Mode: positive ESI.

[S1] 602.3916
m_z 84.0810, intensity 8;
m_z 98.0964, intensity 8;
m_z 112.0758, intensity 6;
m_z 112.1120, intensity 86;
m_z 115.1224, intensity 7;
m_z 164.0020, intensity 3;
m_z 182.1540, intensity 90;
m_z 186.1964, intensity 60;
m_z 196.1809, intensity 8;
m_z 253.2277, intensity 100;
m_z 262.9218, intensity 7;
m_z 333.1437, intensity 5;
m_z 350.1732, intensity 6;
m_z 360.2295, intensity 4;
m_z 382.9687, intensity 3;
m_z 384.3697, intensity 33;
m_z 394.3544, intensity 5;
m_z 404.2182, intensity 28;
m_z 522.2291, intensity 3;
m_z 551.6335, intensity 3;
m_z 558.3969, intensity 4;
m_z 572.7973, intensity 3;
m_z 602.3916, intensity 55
Fragments with one fitting formula: 115.1224 C6H15N2+, 112.1120 C7H14N+, 112.0758 C6H10NO+, 98.0964 C6H12N+, 84.0810 C5H10N+. Tentative formulas, best first: C32H52N5O6+ 0.17. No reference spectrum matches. It comes off at 2.7 min.

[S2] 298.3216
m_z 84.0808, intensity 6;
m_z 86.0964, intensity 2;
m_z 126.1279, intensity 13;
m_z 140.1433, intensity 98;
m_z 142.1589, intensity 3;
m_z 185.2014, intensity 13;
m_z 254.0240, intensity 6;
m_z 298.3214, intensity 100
Likely formula C18H39N3 ([M+H]+, ion C18H40N3+). It comes off at 0.4 min.
Assigned peaks: 298.3214: C18H40N3+ precursor | 185.2014: C11H25N2+ | 140.1433: C9H18N+ | 126.1279: C8H16N+ | 84.0808: C5H10N+

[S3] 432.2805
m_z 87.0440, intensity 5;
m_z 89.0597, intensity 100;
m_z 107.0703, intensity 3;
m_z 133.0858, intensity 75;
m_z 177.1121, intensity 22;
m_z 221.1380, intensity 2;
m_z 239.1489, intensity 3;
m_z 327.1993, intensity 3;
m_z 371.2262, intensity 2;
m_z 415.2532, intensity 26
Likely Nonaethylene glycol, OCCOCCOCCOCCOCCOCCOCCOCCOCCO (C18H38O10, [M+NH4]+). Class: Organooxygen compounds. It comes off at 2.4 min.
Assigned peaks: 415.2532: C18H39O10+ (loss of NH3) | 177.1121: C8H17O4+ | 133.0858: C6H13O3+ | 89.0597: C4H9O2+ | 87.0440: C4H7O2+
Ranked candidates for C18H38O10 [M+NH4]+: Nonaethylene glycol, OCCOCCOCCOCCOCCOCCOCCOCCOCCO 88% | something else 12%

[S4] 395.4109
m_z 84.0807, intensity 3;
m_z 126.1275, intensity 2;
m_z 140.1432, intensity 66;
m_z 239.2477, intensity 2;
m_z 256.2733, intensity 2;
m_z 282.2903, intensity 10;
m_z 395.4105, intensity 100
Likely HALS: 61260-55-7, CC1(C)CC(NCCCCCCNC2CC(C)(C)NC(C)(C)C2)CC(C)(C)N1 (C24H50N4, [M+H]+). It comes off at 2.0 min.
Assigned peaks: 395.4105: C24H51N4+ precursor | 282.2903: C17H36N3+ | 140.1432: C9H18N+ | 84.0807: C5H10N+ tetrahydropyridinium (piperidine type)
Ranked candidates for C24H50N4 [M+H]+: HALS: 61260-55-7, CC1(C)CC(NCCCCCCNC2CC(C)(C)NC(C)(C)C2)CC(C)(C)N1 74% | CC1NC(C)(C)CC(NCCCCCCNC2CC(C)(C)NC(C)C2C)C1C 5% | something else 21%

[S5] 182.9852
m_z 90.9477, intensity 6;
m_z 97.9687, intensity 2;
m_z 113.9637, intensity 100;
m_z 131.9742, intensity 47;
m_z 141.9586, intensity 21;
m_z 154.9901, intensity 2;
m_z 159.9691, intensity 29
Likely inorganic or metal-containing ion. It comes off at 0.7 min.

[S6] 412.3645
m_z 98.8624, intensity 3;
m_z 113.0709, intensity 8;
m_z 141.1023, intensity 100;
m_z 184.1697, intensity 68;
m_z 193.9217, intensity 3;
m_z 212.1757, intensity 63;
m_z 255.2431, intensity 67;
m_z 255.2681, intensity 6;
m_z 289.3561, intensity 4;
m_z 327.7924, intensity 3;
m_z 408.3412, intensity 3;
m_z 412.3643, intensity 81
Fragments with one fitting formula: 141.1023 C7H13N2O+, 113.0709 C5H9N2O+. Tentative formulas, best first: C22H46N5O2+ 0.17. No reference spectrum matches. It comes off at 2.8 min.

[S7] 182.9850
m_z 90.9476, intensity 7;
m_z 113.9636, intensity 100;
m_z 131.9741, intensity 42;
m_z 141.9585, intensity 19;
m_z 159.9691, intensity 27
Likely inorganic or metal-containing ion. It comes off at 1.6 min.

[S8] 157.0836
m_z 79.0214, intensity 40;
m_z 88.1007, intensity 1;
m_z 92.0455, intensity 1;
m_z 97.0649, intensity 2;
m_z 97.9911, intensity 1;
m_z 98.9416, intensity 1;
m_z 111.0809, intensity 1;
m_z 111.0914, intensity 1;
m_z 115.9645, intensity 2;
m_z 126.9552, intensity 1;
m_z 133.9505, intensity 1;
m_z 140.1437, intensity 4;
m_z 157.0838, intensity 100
Tentative composition C6H14NaO3+. This ion alone may not settle the call. It comes off at 0.6 min.

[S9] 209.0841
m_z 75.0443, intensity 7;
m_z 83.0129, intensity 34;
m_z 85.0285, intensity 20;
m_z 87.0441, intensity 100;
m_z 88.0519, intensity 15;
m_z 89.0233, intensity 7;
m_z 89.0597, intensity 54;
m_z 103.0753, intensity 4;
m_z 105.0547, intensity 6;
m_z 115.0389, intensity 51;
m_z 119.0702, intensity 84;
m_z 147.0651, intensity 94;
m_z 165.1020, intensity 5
Tentative formulas, best first: C8H17O4S+ 0.83. Top candidate: [M+H]+ of C8H16O4S. Assuming C8H17O4S+: fragments: 147.0651 C6H11O4+, 119.0702 C5H11O3+, 115.0389 C5H7O3+, 105.0547 C4H9O3+, 89.0597 C4H9O2+, 89.0233 C3H5O3+, 87.0441 C4H7O2+, 85.0285 C4H5O2+, 83.0129 C4H3O2+, 75.0443 C3H7O2+. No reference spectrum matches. It comes off at 0.3 min.

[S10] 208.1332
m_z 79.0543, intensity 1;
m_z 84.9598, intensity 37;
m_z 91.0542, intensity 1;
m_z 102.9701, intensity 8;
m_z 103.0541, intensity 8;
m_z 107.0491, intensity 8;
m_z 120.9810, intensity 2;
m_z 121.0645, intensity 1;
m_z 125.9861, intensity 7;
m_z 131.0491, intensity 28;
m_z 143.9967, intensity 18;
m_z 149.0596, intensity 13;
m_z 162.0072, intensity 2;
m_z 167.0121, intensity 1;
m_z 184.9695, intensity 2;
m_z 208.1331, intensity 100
Ion formula C12H18NO2+; adduct and structure open. It comes off at 0.7 min.

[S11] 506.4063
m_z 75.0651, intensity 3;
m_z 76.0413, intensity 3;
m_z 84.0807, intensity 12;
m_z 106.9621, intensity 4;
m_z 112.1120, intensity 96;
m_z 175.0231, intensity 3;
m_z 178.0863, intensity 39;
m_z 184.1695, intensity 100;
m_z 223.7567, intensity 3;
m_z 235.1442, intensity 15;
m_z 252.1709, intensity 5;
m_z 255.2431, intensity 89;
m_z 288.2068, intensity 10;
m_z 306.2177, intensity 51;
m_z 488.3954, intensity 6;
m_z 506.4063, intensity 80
Fragments with one fitting formula: 112.1120 C7H14N+, 84.0807 C5H10N+. No confident formula. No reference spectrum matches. It comes off at 2.8 min.

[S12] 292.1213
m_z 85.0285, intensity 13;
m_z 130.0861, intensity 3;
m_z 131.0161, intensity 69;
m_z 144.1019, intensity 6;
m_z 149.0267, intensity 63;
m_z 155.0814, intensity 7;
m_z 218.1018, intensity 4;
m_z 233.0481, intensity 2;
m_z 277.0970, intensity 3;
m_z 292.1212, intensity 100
Tentative composition C12H22NO5S+. It comes off at 0.3 min.
Assigned peaks: 292.1212: C12H22NO5S+ precursor | 218.1018: C9H16NO5+ (loss of C3H6S) | 149.0267: C5H9O3S+ | 144.1019: C7H14NO2+ | 131.0161: C5H7O2S+ | 130.0861: C6H12NO2+ | 85.0285: C4H5O2+

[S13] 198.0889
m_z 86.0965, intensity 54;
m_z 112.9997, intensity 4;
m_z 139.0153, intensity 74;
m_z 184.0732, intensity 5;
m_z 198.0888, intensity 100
Ion formula C6H17NO4P+; adduct and structure open. It comes off at 0.5 min.
Assigned peaks: 198.0888: C6H17NO4P+ precursor | 184.0732: C5H15NO4P+ (loss of CH2) | 139.0153: C3H8O4P+ (loss of C3H9N) | 112.9997: CH6O4P+ (loss of C5H11N) | 86.0965: C5H12N+
Ranked candidates for C6H16NO4P [M+H]+: 2-[hydroxy(methoxy)phosphoryl]oxyethyl-trimethylazanium, COP(=O)([O-])OCC[N+](C)(C)C 30% | something else 70%

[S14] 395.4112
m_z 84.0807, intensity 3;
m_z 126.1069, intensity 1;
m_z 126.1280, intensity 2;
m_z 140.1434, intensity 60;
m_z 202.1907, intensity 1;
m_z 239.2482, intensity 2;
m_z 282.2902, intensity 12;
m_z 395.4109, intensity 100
Likely HALS: 61260-55-7, CC1(C)CC(NCCCCCCNC2CC(C)(C)NC(C)(C)C2)CC(C)(C)N1 (C24H50N4, [M+H]+). It comes off at 2.7 min.
Assigned peaks: 395.4109: C24H51N4+ precursor | 282.2902: C17H36N3+ | 140.1434: C9H18N+ | 84.0807: C5H10N+ tetrahydropyridinium (piperidine type)
Ranked candidates for C24H50N4 [M+H]+: HALS: 61260-55-7, CC1(C)CC(NCCCCCCNC2CC(C)(C)NC(C)(C)C2)CC(C)(C)N1 74% | CC1NC(C)(C)CC(NCCCCCCNC2CC(C)(C)NC(C)C2C)C1C 5% | something else 21%

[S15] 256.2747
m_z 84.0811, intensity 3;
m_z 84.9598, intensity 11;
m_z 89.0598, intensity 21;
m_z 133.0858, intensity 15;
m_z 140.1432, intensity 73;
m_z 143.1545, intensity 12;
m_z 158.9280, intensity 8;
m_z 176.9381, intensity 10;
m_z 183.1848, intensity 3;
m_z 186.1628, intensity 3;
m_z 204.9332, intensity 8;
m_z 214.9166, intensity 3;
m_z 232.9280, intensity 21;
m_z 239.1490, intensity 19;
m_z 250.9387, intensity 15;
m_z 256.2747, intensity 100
Fragments with one fitting formula: 143.1545 C8H19N2+, 140.1432 C9H18N+. No confident formula. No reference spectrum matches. It comes off at 2.0 min.

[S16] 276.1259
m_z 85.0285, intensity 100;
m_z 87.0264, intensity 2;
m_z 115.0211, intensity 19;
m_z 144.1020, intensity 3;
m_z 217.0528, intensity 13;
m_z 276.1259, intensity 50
Tentative composition C12H22NO4S+. It comes off at 0.6 min.
Assigned peaks: 276.1259: C12H22NO4S+ precursor | 217.0528: C9H13O4S+ (loss of C3H9N) | 115.0211: C5H7OS+ | 85.0285: C4H5O2+

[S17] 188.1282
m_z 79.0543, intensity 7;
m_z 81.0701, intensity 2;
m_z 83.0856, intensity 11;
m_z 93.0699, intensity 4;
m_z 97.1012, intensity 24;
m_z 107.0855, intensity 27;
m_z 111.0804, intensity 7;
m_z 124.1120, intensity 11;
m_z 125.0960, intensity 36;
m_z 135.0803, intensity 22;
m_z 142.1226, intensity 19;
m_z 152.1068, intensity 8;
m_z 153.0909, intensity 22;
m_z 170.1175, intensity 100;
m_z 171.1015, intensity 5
[M+H]+ of C9H17NO3; best candidate, uncertain: 9-amino-9-oxononanoic acid, NC(=O)CCCCCCCC(=O)O. It comes off at 2.4 min.
Assigned peaks: 171.1015: C9H15O3+ (loss of NH3) | 170.1175: C9H16NO2+ (loss of H2O) | 153.0909: C9H13O2+ (loss of H2O + NH3) | 152.1068: C9H14NO+ (loss of 2 H2O) | 142.1226: C8H16NO+ (loss of CH2O2) | 135.0803: C9H11O+ (loss of 2 H2O + NH3) | 125.0960: C8H13O+ (loss of CH5NO2) | 124.1120: C8H14N+ (loss of CH2O2 + H2O) | 111.0804: C7H11O+ (loss of C2H7NO2) | 107.0855: C8H11+ (loss of CH7NO3) | 97.1012: C7H13+ (loss of C2H5NO3) | 93.0699: C7H9+ (loss of C2H9NO3) | 83.0856: C6H11+ | 79.0543: C6H7+
Ranked candidates for C9H17NO3 [M+H]+: 9-amino-9-oxononanoic acid, NC(=O)CCCCCCCC(=O)O 53% | 8-amino-7-oxononanoic acid, CC(N)C(=O)CCCCCC(=O)O 7% | 8-amino-2-methyl-8-oxooctanoic acid, CC(CCCCCC(N)=O)C(=O)O 5% | something else 35%

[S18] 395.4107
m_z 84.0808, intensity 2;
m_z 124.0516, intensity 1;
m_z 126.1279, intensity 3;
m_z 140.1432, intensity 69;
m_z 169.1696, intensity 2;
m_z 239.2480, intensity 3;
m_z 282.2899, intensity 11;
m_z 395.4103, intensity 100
Likely HALS: 61260-55-7, CC1(C)CC(NCCCCCCNC2CC(C)(C)NC(C)(C)C2)CC(C)(C)N1 (C24H50N4, [M+H]+). It comes off at 1.5 min.
Assigned peaks: 395.4103: C24H51N4+ precursor | 282.2899: C17H36N3+ | 239.2480: C15H31N2+ | 140.1432: C9H18N+ | 126.1279: C8H16N+
Ranked candidates for C24H50N4 [M+H]+: HALS: 61260-55-7, CC1(C)CC(NCCCCCCNC2CC(C)(C)NC(C)(C)C2)CC(C)(C)N1 74% | CC1NC(C)(C)CC(NCCCCCCNC2CC(C)(C)NC(C)C2C)C1C 5% | something else 21%

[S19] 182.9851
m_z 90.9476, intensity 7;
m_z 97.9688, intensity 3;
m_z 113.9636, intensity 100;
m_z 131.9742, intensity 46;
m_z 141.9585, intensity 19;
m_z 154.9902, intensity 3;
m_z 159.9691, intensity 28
Likely inorganic or metal-containing ion. It comes off at 2.1 min.

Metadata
Organism: Tunicata
Mass spectrometer: 6545 Q-TOF LC/MS
Preparation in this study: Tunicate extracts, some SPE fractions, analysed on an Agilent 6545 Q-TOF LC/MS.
Sample metadata: method: Agilent 6545 Q-TOF LC/MS; material: tunicate
Title: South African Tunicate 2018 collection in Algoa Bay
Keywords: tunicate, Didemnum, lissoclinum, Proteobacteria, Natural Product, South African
